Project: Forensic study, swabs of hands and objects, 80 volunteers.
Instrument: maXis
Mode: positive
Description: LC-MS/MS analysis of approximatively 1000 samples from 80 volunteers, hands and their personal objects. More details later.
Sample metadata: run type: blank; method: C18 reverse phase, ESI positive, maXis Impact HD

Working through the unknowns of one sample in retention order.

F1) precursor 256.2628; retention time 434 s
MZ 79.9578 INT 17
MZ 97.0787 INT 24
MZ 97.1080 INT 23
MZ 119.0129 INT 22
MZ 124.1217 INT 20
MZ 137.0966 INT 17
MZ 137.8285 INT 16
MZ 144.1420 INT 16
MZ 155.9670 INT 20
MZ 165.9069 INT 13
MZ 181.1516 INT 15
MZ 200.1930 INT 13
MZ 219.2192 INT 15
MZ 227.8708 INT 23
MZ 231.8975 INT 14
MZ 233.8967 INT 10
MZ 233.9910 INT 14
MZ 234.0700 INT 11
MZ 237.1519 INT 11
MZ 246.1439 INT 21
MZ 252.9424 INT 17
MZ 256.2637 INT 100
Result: Best ion formula, uncertain: C16H34NO+. A better scan would help confirm this. Some main peaks are unassigned, so the spectrum may be mixed.

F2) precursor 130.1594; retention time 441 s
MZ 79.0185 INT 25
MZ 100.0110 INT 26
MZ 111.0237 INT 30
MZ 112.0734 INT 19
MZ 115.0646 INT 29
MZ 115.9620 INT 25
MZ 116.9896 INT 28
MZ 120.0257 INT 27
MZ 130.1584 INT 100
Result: Best ion formula, uncertain: C8H20N+. A better scan would help confirm this. Some main peaks are unassigned, so the spectrum may be mixed.

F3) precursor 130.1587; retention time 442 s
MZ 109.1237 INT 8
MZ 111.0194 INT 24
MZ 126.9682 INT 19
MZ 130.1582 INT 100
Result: Best ion formula, uncertain: C8H20N+.

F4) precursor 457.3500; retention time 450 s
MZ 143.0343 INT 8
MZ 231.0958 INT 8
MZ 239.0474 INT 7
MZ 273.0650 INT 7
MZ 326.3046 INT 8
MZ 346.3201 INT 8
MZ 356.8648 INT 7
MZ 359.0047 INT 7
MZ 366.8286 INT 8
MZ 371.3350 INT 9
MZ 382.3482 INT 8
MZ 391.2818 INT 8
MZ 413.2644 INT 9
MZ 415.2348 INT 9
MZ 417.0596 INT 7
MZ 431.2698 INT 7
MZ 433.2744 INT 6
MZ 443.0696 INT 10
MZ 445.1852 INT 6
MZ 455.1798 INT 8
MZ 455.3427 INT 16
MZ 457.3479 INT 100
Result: Best ion formula, uncertain: C24H50NaO6+. This ion alone may not settle the call.

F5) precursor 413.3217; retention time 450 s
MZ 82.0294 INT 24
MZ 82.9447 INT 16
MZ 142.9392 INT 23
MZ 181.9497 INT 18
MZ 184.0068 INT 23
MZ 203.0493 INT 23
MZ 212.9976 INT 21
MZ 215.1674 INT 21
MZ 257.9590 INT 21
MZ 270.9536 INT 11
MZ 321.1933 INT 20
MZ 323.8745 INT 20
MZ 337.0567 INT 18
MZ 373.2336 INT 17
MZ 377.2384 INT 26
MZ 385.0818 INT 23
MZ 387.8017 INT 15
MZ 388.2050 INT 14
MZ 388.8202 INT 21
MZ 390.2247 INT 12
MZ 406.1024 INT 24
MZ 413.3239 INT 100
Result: Best ion formula, uncertain: C22H46NaO5+. This ion alone may not settle the call. Some main peaks are unassigned, so the spectrum may be mixed.

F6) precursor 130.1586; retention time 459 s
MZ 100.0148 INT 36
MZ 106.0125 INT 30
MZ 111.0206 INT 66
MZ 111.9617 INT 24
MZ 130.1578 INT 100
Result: Best ion formula, uncertain: C8H20N+. Some main peaks are unassigned, so the spectrum may be mixed.

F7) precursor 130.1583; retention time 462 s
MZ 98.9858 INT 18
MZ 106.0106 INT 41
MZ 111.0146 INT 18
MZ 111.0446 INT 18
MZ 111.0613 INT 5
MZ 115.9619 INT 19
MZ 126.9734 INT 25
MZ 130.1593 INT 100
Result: Best ion formula, uncertain: C8H20N+. Some main peaks are unassigned, so the spectrum may be mixed.

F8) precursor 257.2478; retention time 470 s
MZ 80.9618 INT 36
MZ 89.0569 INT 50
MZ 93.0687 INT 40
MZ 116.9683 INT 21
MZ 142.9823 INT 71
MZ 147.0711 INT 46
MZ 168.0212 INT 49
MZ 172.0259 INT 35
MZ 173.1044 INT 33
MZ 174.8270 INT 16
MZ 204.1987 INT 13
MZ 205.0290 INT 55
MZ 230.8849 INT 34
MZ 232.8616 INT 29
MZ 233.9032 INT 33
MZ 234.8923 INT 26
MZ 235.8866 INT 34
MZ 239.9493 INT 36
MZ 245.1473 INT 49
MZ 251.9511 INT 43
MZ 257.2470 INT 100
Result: Best ion formula, uncertain: C16H33O2+. A better scan would help confirm this. Some main peaks are unassigned, so the spectrum may be mixed.

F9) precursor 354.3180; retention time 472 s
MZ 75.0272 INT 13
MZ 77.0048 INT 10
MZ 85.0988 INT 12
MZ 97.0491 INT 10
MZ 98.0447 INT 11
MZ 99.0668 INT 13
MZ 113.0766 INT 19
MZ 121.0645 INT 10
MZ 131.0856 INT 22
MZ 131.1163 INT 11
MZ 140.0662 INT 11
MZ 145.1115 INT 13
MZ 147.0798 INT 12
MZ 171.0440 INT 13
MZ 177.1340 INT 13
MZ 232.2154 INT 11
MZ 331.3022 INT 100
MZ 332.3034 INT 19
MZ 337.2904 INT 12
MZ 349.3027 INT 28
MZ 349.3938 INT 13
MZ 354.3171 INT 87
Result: Losses from the precursor: NH3 to 337.2904. No confident formula. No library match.

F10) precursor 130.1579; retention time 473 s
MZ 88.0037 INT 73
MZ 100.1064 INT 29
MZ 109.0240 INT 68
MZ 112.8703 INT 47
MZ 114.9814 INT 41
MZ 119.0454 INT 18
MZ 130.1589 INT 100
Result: Best ion formula, uncertain: C8H20N+. A better scan would help confirm this. Some main peaks are unassigned, so the spectrum may be mixed.

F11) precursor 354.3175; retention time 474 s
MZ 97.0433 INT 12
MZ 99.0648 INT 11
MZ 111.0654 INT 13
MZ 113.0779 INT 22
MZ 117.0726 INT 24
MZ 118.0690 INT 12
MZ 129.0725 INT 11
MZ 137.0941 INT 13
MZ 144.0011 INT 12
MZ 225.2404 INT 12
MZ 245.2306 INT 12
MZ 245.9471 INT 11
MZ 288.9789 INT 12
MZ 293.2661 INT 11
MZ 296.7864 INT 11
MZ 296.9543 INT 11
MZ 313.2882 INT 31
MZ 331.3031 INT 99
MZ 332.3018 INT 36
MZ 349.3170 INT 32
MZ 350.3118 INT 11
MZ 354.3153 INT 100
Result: No confident formula. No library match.

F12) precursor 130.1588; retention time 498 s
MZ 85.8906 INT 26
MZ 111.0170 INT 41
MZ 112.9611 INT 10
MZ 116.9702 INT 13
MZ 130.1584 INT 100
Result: Best ion formula, uncertain: C8H20N+.

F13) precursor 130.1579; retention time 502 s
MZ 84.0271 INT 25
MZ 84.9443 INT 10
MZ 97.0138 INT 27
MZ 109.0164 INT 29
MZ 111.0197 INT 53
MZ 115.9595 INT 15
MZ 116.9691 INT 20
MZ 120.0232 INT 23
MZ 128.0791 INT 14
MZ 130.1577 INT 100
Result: Best ion formula, uncertain: C8H20N+. A better scan would help confirm this. Some main peaks are unassigned, so the spectrum may be mixed.

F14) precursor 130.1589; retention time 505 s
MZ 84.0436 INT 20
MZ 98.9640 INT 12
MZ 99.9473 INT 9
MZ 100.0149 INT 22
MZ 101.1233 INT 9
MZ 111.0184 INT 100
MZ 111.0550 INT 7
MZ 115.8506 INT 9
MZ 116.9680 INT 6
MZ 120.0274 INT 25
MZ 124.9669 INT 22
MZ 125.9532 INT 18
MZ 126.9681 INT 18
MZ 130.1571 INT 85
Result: No confident formula. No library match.

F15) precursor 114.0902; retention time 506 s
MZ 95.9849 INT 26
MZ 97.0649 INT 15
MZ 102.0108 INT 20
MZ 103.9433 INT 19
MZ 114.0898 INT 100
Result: Ion formula C6H12NO+; adduct and structure open. A better scan would help confirm this.

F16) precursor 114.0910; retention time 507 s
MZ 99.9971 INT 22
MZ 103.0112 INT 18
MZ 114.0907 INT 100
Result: Ion formula C6H12NO+; adduct and structure open. A better scan would help confirm this.

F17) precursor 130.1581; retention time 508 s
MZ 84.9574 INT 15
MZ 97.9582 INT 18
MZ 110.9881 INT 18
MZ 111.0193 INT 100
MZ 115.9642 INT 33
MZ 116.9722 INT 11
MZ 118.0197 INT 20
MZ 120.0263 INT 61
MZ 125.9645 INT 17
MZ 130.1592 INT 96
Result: Best ion formula, uncertain: C8H20N+. Some main peaks are unassigned, so the spectrum may be mixed.

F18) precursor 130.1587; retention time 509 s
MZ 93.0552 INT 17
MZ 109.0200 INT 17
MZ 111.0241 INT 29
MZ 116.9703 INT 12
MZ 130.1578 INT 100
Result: Best ion formula, uncertain: C8H20N+.

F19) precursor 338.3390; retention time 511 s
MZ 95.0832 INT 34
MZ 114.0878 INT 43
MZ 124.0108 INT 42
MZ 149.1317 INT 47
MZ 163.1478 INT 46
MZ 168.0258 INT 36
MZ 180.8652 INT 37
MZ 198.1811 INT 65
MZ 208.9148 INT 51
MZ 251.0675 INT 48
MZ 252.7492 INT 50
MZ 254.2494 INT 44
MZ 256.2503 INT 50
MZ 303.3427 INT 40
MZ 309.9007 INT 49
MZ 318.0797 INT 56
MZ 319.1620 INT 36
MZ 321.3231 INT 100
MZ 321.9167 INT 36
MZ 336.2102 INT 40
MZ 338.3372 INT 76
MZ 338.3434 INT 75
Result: Best ion formula, uncertain: C22H44NO+. A better scan would help confirm this.

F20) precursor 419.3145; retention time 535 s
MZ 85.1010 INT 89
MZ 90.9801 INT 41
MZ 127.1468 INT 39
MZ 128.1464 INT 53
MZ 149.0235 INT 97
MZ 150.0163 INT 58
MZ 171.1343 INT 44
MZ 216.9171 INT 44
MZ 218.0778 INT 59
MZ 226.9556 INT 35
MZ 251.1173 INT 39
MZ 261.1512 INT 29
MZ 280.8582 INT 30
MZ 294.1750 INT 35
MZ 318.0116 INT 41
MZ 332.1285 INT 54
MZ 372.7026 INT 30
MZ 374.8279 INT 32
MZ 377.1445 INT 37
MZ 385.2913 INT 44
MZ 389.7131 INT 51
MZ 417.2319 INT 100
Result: Best ion formula, uncertain: C26H43O4+. Some main peaks are unassigned, so the spectrum may be mixed.

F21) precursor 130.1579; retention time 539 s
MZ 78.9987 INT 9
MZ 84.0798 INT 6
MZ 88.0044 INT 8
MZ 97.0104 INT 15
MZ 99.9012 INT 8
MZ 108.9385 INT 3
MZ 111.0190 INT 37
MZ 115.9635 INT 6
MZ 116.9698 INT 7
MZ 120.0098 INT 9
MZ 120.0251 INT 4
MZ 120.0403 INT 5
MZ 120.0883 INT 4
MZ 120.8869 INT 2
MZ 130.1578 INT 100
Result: Best ion formula, uncertain: C8H20N+. A better scan would help confirm this.

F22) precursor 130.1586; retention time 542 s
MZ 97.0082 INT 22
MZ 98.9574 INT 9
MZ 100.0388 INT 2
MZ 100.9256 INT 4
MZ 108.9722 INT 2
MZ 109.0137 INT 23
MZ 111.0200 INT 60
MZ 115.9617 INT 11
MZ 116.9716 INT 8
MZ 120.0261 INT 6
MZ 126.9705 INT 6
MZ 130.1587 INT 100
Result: Best ion formula, uncertain: C8H20N+.
